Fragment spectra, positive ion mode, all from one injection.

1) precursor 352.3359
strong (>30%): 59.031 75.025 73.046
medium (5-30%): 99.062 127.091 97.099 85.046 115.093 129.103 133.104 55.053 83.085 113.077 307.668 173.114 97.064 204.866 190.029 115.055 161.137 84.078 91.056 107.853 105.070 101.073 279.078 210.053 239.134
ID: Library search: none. No confident formula. Small ions: 83.085 C6H11+, 55.053 C4H7+. Elutes at 20.2 min.

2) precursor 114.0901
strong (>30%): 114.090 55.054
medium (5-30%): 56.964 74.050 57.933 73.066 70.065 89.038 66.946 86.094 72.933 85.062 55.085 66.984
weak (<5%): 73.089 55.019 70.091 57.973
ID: Best ion formula, uncertain: C6H12NO+. Elutes at 20.3 min.

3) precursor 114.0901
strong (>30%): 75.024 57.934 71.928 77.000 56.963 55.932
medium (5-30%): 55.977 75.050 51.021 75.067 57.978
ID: Best ion formula, uncertain: C6H12NO+. This scan alone may not settle the call. Some main peaks are unassigned, so the spectrum may be mixed. Elutes at 20.3 min.

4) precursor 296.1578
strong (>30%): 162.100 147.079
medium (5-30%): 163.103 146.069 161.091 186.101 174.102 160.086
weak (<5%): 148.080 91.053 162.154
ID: Likely formula C14H21N3O4 ([M+H]+, ion C14H22N3O4+). This scan alone may not settle the call. Estimated probability 0.75. Elutes at 20.3 min.
Ranked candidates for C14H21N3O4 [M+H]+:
  Cc1cc2nc(N)n(CC(O)C(O)C(O)CO)c2cc1C (in silico) 17%
  other 83%
Fragment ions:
  91.053: C7H7+
  146.069: C8H8N3+
  147.079: C10H11O+
  160.086: C9H10N3+
  161.091: C6H13N2O3+
  162.100: C9H12N3+
  186.101: C11H12N3+

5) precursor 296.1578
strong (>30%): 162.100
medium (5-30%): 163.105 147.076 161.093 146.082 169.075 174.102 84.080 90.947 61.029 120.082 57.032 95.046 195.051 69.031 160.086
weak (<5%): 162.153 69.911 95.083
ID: Composition C14H22N3O4+; not identified further. This scan alone may not settle the call. Elutes at 20.3 min.

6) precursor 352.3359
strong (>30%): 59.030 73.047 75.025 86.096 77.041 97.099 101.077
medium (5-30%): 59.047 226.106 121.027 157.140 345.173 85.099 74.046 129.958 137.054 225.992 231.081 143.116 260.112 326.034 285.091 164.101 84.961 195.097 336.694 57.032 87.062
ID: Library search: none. No confident formula. Small ions: 97.099 C7H13+, 86.096 C5H12N+. Elutes at 20.3 min.

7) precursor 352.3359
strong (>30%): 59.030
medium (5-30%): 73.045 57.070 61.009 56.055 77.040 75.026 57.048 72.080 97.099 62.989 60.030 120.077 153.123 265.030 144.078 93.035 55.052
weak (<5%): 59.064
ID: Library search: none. No confident formula. Small ions: 72.080 C4H10N+, 57.070 C4H9+. Elutes at 20.3 min.

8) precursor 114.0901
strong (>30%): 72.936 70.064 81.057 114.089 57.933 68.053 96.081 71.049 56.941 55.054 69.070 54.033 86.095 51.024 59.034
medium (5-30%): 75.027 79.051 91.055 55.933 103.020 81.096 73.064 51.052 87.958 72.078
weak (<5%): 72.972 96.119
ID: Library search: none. No confident formula. Losses from the precursor: CO to 86.095, CH3NO to 69.070. Small ions: 96.081 C6H10N+, 71.049 C4H7O+, 70.064 C4H8N+, 69.070 C5H9+, 55.054 C4H7+, 54.033 C3H4N+. Elutes at 20.3 min.

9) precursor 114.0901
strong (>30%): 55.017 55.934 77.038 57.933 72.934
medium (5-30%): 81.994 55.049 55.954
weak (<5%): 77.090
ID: Composition C6H12NO+; not identified further. This scan alone may not settle the call. Some main peaks are unassigned, so the spectrum may be mixed. Elutes at 20.4 min.

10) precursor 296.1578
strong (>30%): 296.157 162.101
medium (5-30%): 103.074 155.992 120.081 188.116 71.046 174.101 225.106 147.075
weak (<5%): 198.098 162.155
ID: Likely formula C14H21N3O4 ([M+H]+, ion C14H22N3O4+). Estimated probability 0.74. Elutes at 20.4 min.
Ranked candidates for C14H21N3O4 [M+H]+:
  Cc1cc2nc(N)n(CC(O)C(O)C(O)CO)c2cc1C (in silico) 19%
  other 81%
Fragment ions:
  103.074: C5H11O2+
  120.081: C8H10N+
  147.075: C5H11N2O3+
  162.101: C9H12N3+
  174.101: C10H12N3+
  188.116: C11H14N3+
  296.157: C14H22N3O4+ (precursor)

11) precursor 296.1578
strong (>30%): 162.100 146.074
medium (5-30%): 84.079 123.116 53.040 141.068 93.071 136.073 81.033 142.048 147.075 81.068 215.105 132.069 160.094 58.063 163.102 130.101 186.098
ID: Composition C14H22N3O4+; not identified further. This scan alone may not settle the call. Elutes at 20.4 min.

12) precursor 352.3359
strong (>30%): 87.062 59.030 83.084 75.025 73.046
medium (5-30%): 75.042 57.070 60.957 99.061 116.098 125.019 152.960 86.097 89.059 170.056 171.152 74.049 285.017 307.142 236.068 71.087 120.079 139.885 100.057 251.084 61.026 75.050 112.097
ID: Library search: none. No confident formula. Small ions: 120.079 C8H10N+, 89.059 C4H9O2+, 83.084 C6H11+, 57.070 C4H9+. Elutes at 20.4 min.

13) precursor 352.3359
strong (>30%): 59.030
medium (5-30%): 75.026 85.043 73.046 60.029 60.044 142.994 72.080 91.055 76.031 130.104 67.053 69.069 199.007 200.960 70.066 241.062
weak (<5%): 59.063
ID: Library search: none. No confident formula. Small ions: 72.080 C4H10N+, 69.069 C5H9+, 67.053 C5H7+, 60.044 C2H6NO+. Elutes at 20.4 min.

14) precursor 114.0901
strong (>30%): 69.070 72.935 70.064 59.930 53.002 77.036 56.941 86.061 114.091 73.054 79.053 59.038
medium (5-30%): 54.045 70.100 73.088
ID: Likely formula C6H11NO ([M+H]+, ion C6H12NO+). Elutes at 20.4 min.

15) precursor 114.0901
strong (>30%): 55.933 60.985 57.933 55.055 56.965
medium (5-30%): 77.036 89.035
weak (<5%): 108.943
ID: Composition C6H12NO+; not identified further. This scan alone may not settle the call. Some main peaks are unassigned, so the spectrum may be mixed. Elutes at 20.4 min.

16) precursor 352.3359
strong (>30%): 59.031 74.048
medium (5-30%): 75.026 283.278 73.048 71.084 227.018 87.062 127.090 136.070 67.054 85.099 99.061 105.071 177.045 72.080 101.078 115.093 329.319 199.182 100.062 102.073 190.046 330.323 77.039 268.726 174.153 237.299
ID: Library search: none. No confident formula. Small ions: 72.080 C4H10N+, 71.084 C5H11+, 67.054 C5H7+. Elutes at 20.5 min.

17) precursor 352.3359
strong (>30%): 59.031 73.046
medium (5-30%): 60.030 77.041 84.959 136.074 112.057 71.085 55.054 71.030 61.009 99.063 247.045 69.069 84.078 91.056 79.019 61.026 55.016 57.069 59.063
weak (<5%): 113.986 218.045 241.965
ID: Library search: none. No confident formula. Small ions: 71.085 C5H11+, 69.069 C5H9+, 57.069 C4H9+, 55.054 C4H7+. Elutes at 20.5 min.

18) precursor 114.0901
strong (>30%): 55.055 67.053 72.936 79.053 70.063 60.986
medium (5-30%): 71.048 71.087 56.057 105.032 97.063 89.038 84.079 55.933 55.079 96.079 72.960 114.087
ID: Likely formula C6H11NO ([M+H]+, ion C6H12NO+). Elutes at 20.5 min.

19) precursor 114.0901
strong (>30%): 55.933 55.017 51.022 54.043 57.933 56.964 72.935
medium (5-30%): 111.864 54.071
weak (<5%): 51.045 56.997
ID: Best ion formula, uncertain: C6H12NO+. Some main peaks are unassigned, so the spectrum may be mixed. Elutes at 20.5 min.

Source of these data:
Source: Brachypodium distachyon and Pseudomonas fluorescens
Instrument: 6520 Quadrupole Time-of-Flight LC/MS
Material: plant growth solution
Strain: Bd21 and SBW25
Title: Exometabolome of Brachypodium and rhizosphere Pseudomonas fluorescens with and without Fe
